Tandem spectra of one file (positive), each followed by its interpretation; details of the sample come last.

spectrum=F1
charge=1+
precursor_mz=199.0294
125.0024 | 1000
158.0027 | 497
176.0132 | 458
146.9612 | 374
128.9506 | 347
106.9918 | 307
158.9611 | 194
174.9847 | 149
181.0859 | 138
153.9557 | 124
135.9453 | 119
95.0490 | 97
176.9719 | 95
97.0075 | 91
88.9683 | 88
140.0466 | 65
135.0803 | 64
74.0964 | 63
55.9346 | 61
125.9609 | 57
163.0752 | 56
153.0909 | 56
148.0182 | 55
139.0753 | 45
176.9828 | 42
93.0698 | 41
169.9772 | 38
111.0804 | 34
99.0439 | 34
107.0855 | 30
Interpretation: No annotation. Elutes at 2.4 min.

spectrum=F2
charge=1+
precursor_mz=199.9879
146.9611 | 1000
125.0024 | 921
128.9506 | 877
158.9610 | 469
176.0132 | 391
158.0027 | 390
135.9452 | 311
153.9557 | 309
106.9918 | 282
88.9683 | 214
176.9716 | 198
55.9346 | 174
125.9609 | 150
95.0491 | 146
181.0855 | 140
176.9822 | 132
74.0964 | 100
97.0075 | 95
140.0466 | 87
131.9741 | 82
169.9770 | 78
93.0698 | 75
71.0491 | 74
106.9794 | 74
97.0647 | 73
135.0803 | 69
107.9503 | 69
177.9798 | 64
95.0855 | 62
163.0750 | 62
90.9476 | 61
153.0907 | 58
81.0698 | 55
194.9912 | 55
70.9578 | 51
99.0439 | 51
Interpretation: Probably not a sample metabolite as such: iron adduct ion, FeC5H8N2O3+. Confidence 0.95. Elutes at 2.3 min.

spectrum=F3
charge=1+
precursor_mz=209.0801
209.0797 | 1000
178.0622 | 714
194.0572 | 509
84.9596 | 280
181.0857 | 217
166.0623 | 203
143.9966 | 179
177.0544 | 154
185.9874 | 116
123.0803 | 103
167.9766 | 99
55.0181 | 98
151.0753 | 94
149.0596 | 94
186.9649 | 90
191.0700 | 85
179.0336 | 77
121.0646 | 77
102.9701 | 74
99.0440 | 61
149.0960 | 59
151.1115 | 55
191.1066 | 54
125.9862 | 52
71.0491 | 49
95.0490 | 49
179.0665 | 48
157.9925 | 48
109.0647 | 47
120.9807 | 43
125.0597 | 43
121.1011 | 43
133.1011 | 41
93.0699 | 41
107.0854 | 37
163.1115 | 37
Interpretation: Tentative composition C11H13O4+. This scan alone may not settle the call. Confidence 0.86. Elutes at 2.3 min.
Peak assignments: 209.0797 C11H13O4+ precursor | 194.0572 C10H10O4+• | 191.0700 C11H11O3+ | 181.0857 C10H13O3+ | 179.0336 C9H7O4+ | 178.0622 C10H10O3+• | 177.0544 C10H9O3+ | 166.0623 C9H10O3+• | 151.0753 C9H11O2+ | 149.0596 C9H9O2+ | 125.0597 C7H9O2+ | 123.0803 C8H11O+ | 121.1011 C9H13+ | 121.0646 C8H9O+ | 109.0647 C7H9O+ | 107.0854 C8H11+ | 99.0440 C5H7O2+ | 95.0490 C6H7O+ | 93.0699 C7H9+ | 71.0491 C4H7O+ | 55.0181 C3H3O+

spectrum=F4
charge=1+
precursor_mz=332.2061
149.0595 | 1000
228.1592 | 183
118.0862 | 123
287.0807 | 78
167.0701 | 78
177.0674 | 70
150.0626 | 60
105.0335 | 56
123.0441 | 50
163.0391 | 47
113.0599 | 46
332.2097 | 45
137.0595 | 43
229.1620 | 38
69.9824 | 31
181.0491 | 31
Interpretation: Tentative composition C16H30NO6+. This scan alone may not settle the call. Confidence 0.78. Elutes at 2.3 min.
Peak assignments: 332.2097 C16H30NO6+ precursor | 228.1592 C12H22NO3+ | 167.0701 C9H11O3+ | 163.0391 C9H7O3+ | 149.0595 C9H9O2+ | 137.0595 C8H9O2+ | 123.0441 C7H7O2+ | 113.0599 C6H9O2+ | 105.0335 C7H5O+

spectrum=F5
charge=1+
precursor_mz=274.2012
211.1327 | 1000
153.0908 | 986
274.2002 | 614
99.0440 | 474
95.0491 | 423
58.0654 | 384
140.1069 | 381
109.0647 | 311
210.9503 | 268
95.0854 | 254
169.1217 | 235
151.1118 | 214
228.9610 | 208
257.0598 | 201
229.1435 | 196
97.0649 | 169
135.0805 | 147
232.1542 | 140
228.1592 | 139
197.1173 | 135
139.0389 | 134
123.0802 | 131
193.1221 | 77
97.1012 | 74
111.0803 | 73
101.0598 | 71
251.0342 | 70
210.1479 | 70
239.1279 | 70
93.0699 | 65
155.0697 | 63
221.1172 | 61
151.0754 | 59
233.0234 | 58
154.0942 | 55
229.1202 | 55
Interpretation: Tentative composition C14H28NO4+. Confidence 0.81. Elutes at 2.2 min.
Peak assignments: 274.2002 C14H28NO4+ precursor | 232.1542 C11H22NO4+ | 229.1435 C12H21O4+ | 228.1592 C12H22NO3+ | 211.1327 C12H19O3+ | 210.1479 C12H20NO2+ | 197.1173 C11H17O3+ | 193.1221 C12H17O2+ | 169.1217 C10H17O2+ | 139.0389 C7H7O3+ | 135.0805 C9H11O+ | 123.0802 C8H11O+ | 111.0803 C7H11O+ | 109.0647 C7H9O+ | 101.0598 C5H9O2+ | 99.0440 C5H7O2+ | 97.1012 C7H13+ | 97.0649 C6H9O+ | 95.0854 C7H11+ | 95.0491 C6H7O+ | 93.0699 C7H9+

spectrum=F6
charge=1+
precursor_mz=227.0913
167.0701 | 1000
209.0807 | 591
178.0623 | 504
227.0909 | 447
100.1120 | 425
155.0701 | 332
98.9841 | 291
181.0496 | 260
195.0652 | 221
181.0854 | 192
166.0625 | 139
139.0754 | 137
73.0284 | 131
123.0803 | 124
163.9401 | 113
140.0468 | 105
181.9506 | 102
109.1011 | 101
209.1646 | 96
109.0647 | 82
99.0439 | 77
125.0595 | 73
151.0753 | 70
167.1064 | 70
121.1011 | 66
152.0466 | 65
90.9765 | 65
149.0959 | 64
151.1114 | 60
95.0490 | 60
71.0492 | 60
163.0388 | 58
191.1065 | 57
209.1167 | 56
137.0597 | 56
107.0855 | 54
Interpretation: Tentative composition C11H15O5+. Possibly formed in the source. Confidence 0.78. Elutes at 2.3 min.
Peak assignments: 227.0909 C11H15O5+ precursor | 209.0807 C11H13O4+ | 195.0652 C10H11O4+ | 181.0854 C10H13O3+ | 181.0496 C9H9O4+ | 178.0623 C10H10O3+• | 167.0701 C9H11O3+ | 166.0625 C9H10O3+• | 163.0388 C9H7O3+ | 155.0701 C8H11O3+ | 151.0753 C9H11O2+ | 149.0959 C10H13O+ | 140.0468 C7H8O3+• | 139.0754 C8H11O2+ | 137.0597 C8H9O2+ | 125.0595 C7H9O2+ | 123.0803 C8H11O+ | 121.1011 C9H13+ | 109.1011 C8H13+ | 109.0647 C7H9O+ | 107.0855 C8H11+ | 99.0439 C5H7O2+ | 95.0490 C6H7O+ | 73.0284 C3H5O2+ | 71.0492 C4H7O+

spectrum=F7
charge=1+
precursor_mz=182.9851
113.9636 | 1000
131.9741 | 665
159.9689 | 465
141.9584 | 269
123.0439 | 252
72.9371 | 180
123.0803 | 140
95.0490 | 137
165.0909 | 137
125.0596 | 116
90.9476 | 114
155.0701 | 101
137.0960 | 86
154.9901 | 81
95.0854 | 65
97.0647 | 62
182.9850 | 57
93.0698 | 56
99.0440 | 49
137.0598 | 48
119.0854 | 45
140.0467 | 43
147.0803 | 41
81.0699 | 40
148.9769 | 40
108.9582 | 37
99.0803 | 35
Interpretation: Probably not a sample metabolite as such: iron adduct ion, FeC5H7N2O2+. This scan alone may not settle the call. Confidence 0.92. Elutes at 2.4 min.

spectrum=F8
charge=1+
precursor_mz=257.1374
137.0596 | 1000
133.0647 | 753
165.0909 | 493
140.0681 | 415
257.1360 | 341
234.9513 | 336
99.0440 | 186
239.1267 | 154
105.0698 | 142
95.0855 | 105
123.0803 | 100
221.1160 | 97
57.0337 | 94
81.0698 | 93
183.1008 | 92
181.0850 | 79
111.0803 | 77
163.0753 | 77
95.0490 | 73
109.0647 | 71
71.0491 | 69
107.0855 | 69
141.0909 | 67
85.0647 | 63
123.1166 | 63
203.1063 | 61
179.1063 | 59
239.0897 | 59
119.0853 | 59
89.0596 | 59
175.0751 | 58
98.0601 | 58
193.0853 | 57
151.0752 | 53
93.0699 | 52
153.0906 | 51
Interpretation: Tentative composition C13H21O5+. Confidence 0.57. Elutes at 2.3 min.
Candidates for C13H20O5 [M+H]+, with the chance of each: 2-[4-(3-Hydroxypropyl)-2-methoxyphenoxy]-1,3-propanediol, COc1cc(CCCO)ccc1OC(CO)CO: 0.42 | none of these: 0.58
Peak assignments: 257.1360 C13H21O5+ precursor | 239.1267 C13H19O4+ | 221.1160 C13H17O3+ | 203.1063 C13H15O2+ | 193.0853 C11H13O3+ | 183.1008 C10H15O3+ | 181.0850 C10H13O3+ | 179.1063 C11H15O2+ | 175.0751 C11H11O2+ | 165.0909 C10H13O2+ | 163.0753 C10H11O2+ | 153.0906 C9H13O2+ | 151.0752 C9H11O2+ | 141.0909 C8H13O2+ | 137.0596 C8H9O2+ | 133.0647 C9H9O+ | 123.1166 C9H15+ | 123.0803 C8H11O+ | 119.0853 C9H11+ | 111.0803 C7H11O+ | 109.0647 C7H9O+ | 107.0855 C8H11+ | 105.0698 C8H9+ | 99.0440 C5H7O2+ | 95.0855 C7H11+ | 95.0490 C6H7O+ | 93.0699 C7H9+ | 89.0596 C4H9O2+ | 85.0647 C5H9O+ | 81.0698 C6H9+ | 71.0491 C4H7O+ | 57.0337 C3H5O+

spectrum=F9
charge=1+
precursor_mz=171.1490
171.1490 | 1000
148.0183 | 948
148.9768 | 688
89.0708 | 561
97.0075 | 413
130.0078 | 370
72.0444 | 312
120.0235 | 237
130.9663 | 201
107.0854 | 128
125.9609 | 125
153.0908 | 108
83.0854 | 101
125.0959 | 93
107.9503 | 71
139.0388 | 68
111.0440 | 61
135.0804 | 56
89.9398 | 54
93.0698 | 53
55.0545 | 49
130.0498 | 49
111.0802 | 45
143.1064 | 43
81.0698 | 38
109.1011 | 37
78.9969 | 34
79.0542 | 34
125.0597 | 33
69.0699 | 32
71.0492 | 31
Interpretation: Tentative composition C9H19N2O+. This scan alone may not settle the call. Much of the strong signal is not assigned to this ion. Elutes at 2.2 min.

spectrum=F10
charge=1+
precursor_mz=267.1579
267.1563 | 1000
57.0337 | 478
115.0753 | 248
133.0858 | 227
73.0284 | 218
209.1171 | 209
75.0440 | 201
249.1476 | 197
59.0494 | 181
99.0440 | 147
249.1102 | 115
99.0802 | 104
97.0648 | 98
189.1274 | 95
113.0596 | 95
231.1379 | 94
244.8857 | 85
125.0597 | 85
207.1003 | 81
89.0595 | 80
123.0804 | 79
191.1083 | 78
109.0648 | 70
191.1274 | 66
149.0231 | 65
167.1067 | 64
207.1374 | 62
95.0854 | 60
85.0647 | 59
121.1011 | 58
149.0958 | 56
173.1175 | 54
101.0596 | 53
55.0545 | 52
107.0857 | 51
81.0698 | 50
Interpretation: Mass differences fit H2O to 249.1476, 2 H2O to 231.1379, C2H4O2 to 207.1374, C6H10O4 to 121.1011. Ranked ion formulas (unconfirmed): C15H23O4+, score 0.85. If C15H23O4+: peaks explained: 249.1476 C15H21O3+, 231.1379 C15H19O2+, 209.1171 C12H17O3+, 207.1374 C13H19O2+, 191.1274 C9H19O4+, 189.1274 C13H17O+, 173.1175 C9H17O3+, 167.1067 C10H15O2+, 149.0958 C10H13O+, 125.0597 C7H9O2+, 123.0804 C8H11O+, 121.1011 C9H13+, 115.0753 C6H11O2+, 113.0596 C6H9O2+, 109.0648 C7H9O+, 107.0857 C8H11+, 101.0596 C5H9O2+, 99.0802 C6H11O+, 99.0440 C5H7O2+, 97.0648 C6H9O+, 95.0854 C7H11+, 85.0647 C5H9O+, 81.0698 C6H9+, 75.0440 C3H7O2+, 73.0284 C3H5O2+, 59.0494 C3H7O+, 57.0337 C3H5O+, 55.0545 C4H7+. Elutes at 2.4 min.

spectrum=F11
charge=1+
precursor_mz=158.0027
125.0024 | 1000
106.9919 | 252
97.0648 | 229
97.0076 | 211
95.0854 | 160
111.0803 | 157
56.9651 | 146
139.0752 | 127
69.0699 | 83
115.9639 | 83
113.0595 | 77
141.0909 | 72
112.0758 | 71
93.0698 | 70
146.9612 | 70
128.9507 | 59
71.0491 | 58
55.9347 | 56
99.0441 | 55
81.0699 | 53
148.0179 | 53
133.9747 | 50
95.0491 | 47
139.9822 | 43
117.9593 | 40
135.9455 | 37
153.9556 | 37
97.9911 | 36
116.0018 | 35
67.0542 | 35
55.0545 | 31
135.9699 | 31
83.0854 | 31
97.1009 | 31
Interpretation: No annotation. Elutes at 2.3 min.

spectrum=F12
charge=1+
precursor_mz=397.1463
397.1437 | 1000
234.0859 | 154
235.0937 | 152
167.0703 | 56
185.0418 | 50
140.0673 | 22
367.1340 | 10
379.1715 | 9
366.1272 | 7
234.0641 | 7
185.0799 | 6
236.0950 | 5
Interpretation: Mass differences fit C6H10O5 to 235.0937. Ranked ion formulas (unconfirmed): C17H26NaO9+, score 0.59. The first would be C17H26O9 as [M+Na]+. If C17H26NaO9+: assigned ions: 235.0937 C11H16NaO4+, 185.0799 C9H13O4+, 185.0418 C6H10NaO5+, 167.0703 C9H11O3+. Elutes at 2.3 min.

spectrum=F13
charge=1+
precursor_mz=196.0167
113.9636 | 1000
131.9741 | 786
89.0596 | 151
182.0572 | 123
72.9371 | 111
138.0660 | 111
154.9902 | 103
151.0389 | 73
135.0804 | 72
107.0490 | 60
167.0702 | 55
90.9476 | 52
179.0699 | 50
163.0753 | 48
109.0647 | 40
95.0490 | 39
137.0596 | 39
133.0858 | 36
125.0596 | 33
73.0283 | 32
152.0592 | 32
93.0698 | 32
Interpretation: Probably not a sample metabolite as such: iron adduct ion, FeC6H10N3O+. Confidence 0.52. Elutes at 2.3 min.

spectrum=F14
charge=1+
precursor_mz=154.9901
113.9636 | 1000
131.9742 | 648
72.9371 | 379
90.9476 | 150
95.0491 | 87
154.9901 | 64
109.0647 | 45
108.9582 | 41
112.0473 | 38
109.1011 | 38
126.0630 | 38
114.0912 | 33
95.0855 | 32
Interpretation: Likely inorganic or metal-containing ion. Confidence 0.80. Elutes at 2.4 min.

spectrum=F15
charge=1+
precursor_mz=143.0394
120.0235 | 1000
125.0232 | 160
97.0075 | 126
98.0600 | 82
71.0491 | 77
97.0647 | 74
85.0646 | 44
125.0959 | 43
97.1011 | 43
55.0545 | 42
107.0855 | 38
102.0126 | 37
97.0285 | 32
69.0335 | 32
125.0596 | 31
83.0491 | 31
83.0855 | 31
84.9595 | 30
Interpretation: Low-mass fragments fit 98.0600 C5H8NO+, 97.0647 C6H9O+, 71.0491 C4H7O+. Elutes at 2.2 min.

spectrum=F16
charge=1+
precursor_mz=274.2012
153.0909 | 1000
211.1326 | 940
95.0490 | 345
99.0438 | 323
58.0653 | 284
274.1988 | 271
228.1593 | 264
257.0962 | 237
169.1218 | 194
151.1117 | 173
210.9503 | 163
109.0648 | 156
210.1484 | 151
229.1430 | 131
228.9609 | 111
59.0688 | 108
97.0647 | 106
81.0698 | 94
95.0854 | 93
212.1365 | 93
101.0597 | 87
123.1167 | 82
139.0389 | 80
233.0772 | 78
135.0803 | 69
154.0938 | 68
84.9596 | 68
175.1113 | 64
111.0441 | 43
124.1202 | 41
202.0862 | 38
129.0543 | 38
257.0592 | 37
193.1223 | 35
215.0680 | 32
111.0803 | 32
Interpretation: Tentative composition C14H28NO4+. Confidence 0.81. Elutes at 2.4 min.
Peak assignments: 274.1988 C14H28NO4+ precursor | 229.1430 C12H21O4+ | 228.1593 C12H22NO3+ | 211.1326 C12H19O3+ | 210.1484 C12H20NO2+ | 175.1113 C12H15O+ | 169.1218 C10H17O2+ | 139.0389 C7H7O3+ | 135.0803 C9H11O+ | 123.1167 C9H15+ | 111.0441 C6H7O2+ | 109.0648 C7H9O+ | 101.0597 C5H9O2+ | 99.0438 C5H7O2+ | 97.0647 C6H9O+ | 95.0854 C7H11+ | 95.0490 C6H7O+ | 81.0698 C6H9+

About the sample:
Source given for the study: built environment
MS platform: Q Exactive
Preparation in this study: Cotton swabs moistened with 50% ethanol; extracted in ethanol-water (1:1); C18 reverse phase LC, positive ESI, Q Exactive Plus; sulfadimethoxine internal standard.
Surface location: MensRestroom_DoorHandle
Setting: research building
Method: C18 positive ESI Q Exactive Plus
Extract: 50% ethanol
Material: both metal part and wood surrounding (darkish area) surface swab
Study: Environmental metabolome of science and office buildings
